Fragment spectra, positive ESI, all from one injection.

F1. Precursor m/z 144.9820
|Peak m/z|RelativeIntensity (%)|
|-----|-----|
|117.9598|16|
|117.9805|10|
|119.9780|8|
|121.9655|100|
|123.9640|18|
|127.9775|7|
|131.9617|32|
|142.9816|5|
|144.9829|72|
Reads as inorganic or metal-containing ion. (p = 0.80). RT 11.9 min.

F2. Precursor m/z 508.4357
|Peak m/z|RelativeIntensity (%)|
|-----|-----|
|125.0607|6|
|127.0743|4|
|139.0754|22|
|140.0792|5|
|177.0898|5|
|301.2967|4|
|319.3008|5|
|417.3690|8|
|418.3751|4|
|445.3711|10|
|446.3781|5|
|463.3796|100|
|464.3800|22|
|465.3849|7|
Neutral losses: C2H7N to 463.3796. Ranked ion formulas (unconfirmed): C31H58NO4+ (41% of fragment height). Under C31H58NO4+: peaks explained: 463.3796 C29H51O4+, 319.3008 C22H39O+, 177.0898 C11H13O2+, 139.0754 C8H11O2+, 127.0743 C7H11O2+. RT 11.9 min.

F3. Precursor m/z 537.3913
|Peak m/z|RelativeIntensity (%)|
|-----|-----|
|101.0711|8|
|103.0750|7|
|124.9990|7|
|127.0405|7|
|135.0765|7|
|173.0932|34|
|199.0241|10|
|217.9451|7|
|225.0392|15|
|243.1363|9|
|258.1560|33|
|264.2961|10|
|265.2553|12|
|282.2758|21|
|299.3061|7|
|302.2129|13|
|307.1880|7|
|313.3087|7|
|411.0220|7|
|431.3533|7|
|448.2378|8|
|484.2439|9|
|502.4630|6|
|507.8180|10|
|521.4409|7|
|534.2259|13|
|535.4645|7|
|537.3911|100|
Best ion formula, uncertain: C33H54NaO4+. This ion alone may not settle the call. RT 12.0 min.

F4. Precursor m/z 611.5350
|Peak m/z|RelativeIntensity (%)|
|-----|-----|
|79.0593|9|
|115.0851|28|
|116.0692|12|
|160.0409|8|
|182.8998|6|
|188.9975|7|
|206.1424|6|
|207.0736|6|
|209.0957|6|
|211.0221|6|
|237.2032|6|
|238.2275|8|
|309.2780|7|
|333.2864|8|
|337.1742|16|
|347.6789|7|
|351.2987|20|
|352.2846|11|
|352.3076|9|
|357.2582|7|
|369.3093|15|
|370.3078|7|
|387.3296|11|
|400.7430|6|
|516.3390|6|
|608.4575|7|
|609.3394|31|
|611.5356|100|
Best ion formula, uncertain: C36H71N2O5+. RT 12.0 min.

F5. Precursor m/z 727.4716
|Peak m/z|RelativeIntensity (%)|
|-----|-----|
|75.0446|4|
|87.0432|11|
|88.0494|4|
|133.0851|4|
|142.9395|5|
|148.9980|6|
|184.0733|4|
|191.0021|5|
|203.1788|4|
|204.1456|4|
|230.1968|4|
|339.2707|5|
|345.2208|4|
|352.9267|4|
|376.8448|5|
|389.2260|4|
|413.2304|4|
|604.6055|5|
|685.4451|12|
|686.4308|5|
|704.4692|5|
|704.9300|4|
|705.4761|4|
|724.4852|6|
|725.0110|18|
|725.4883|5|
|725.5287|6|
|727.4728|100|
By mass alone: 87.0432 C4H7O2+, 75.0446 C3H7O2+. RT 12.2 min.

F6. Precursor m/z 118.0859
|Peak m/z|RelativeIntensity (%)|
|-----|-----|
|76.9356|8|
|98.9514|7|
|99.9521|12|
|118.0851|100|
Ion formula C5H12NO2+; adduct and structure open. RT 12.3 min.

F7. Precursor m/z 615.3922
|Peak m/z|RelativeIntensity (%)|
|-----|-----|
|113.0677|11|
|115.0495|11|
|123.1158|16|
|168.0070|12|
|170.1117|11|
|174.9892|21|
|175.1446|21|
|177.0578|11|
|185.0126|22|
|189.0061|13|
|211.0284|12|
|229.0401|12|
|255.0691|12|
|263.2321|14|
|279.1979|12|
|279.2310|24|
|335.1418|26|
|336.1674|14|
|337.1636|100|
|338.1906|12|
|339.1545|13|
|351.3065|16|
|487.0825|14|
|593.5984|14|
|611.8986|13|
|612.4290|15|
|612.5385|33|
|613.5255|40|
By mass alone: 115.0495 C4H7N2O2+. RT 12.3 min.

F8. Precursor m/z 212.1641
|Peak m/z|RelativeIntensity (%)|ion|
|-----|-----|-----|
|117.0367|9||
|130.0862|100|C6H12NO2+ (C6H10 lost)|
|196.0182|15||
|212.1641|23|precursor|
C12H22NO2+; most likely C12H21NO2 as [M+H]+. No structure assigned. (p = 0.89). RT 12.4 min.

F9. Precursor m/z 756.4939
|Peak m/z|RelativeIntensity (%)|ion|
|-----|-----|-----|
|101.0797|4||
|124.9982|3||
|145.0852|3|C7H13O3+|
|184.0720|69|C9H12O4+•|
|185.0772|9||
|205.1912|3||
|277.1521|4||
|280.0904|3||
|612.5417|4||
|733.4939|10||
|734.0066|5||
|742.5338|3||
|752.8198|3||
|753.5562|3||
|753.9747|4||
|754.0261|13||
|754.5253|19||
|756.4945|100|precursor|
Best ion formula, uncertain: C44H71NO7P+. (p = 0.58). RT 12.5 min.

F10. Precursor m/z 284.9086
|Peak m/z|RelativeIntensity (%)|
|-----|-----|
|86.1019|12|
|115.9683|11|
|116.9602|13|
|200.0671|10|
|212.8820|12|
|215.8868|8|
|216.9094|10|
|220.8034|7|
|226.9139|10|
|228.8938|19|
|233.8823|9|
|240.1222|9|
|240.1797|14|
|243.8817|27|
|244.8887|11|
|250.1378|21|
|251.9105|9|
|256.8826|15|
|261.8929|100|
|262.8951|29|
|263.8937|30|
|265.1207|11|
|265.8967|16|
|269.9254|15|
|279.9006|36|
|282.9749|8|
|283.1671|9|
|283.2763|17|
Reads as inorganic or metal-containing ion. (p = 0.65). RT 12.8 min.

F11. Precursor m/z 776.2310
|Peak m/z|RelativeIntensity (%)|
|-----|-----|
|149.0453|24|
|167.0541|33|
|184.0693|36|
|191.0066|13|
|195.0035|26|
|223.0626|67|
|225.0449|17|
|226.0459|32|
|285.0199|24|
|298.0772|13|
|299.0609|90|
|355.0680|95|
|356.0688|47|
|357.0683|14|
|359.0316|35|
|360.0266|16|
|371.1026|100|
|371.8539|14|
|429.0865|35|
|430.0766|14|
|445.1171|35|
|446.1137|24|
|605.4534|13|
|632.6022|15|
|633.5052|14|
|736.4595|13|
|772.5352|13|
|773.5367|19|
Reads as siloxane background ion. This scan alone may not settle the call. (p = 0.93). RT 12.8 min.

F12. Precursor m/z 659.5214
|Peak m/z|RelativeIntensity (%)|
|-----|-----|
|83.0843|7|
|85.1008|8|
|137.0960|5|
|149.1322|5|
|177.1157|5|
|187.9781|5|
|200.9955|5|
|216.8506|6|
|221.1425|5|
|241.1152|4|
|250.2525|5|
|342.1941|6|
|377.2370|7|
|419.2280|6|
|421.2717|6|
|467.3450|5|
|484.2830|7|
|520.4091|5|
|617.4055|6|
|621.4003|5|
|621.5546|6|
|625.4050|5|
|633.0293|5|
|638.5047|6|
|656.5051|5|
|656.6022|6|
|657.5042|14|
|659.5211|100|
Best ion formula, uncertain: C39H72NaO6+. This ion alone may not settle the call. RT 13.0 min.

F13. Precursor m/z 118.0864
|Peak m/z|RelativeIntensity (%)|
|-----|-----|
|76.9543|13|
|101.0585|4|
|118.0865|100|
Ion formula C5H12NO2+; adduct and structure open. This scan alone may not settle the call. RT 13.2 min.

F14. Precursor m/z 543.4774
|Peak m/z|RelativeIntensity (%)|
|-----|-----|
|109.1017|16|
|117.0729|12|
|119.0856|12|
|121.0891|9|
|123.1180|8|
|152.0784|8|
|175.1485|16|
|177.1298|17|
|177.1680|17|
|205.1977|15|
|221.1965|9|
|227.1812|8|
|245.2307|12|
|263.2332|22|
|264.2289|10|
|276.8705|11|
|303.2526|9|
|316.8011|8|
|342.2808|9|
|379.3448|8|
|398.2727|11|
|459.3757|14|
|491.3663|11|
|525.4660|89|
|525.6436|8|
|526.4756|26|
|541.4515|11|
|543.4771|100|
Best ion formula, uncertain: C36H63O3+. RT 13.3 min.

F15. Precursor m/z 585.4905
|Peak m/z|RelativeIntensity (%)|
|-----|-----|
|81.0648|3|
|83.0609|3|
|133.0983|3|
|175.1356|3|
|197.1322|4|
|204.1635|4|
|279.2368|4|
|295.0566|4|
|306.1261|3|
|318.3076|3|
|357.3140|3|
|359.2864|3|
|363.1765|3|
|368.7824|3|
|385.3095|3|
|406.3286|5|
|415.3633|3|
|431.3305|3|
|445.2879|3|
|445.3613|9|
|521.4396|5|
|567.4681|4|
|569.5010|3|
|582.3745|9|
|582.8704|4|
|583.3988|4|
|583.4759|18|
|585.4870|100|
Best ion formula, uncertain: C38H65O4+. This scan alone may not settle the call. RT 13.3 min.

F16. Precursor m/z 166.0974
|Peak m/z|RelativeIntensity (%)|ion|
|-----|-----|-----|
|80.9479|12||
|82.0285|12|C4H4NO+ (C4H8N2 lost)|
|83.0606|21|C4H7N2+ (C4H5NO lost)|
|107.0614|8||
|108.0124|8||
|123.0905|8||
|124.0627|9|C6H8N2O+•|
|124.0863|49|C6H10N3+ (C2H2O lost)|
|139.1072|5||
|148.0829|9||
|166.0984|100|precursor|
C8H12N3O+; most likely C8H11N3O as [M+H]+. No structure assigned. (p = 0.87). RT 13.5 min.
Ranked candidates for C8H11N3O [M+H]+: CC(=O)Nc1cc(C)cc(N)n1 (in silico) (0.07); CC(=O)Nc1ccc(C)c(N)n1 (in silico) (0.03); CC(=O)Nc1nc(N)ccc1C (in silico) (0.03); other (0.87)

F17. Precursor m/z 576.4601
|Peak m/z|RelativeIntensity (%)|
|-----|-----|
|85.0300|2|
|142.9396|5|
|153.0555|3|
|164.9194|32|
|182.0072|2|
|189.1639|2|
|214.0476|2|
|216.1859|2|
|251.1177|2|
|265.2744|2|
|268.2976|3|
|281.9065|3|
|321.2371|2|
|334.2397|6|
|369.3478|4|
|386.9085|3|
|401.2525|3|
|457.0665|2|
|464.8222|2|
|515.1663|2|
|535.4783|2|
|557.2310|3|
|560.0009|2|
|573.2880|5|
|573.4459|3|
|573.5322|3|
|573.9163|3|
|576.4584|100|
Ion formula C33H63NNaO5+; adduct and structure open. This ion alone may not settle the call. RT 13.5 min.

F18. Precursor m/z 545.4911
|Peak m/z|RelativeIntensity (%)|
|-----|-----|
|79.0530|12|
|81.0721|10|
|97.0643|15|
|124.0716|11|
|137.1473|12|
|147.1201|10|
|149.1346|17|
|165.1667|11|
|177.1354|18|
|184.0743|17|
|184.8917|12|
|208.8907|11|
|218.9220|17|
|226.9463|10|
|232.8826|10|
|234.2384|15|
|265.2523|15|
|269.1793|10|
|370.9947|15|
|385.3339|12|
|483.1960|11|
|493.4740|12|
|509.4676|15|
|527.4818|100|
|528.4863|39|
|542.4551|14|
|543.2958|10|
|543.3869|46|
Best ion formula, uncertain: C36H65O3+. RT 14.0 min.

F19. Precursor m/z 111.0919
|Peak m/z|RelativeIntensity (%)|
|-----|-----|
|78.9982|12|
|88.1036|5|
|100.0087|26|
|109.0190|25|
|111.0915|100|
Best ion formula, uncertain: C6H11N2+. RT 14.2 min.

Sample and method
Organism or sample type: Mus musculus
MS platform: maXis
Preparation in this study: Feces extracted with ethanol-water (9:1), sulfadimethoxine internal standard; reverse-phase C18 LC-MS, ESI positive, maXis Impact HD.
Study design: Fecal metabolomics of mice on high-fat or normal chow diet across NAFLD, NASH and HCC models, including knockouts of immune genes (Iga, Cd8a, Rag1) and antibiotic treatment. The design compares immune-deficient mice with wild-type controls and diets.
Health: NASH, obesity, HCC
Genotype: wild type
Material: feces
Treatment: high-fat diet
Strain: C57Bl/6
Extract: ethanol-water (9:1)
Antibiotics: none
Method: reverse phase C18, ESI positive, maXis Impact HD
Time: 11 months
Project: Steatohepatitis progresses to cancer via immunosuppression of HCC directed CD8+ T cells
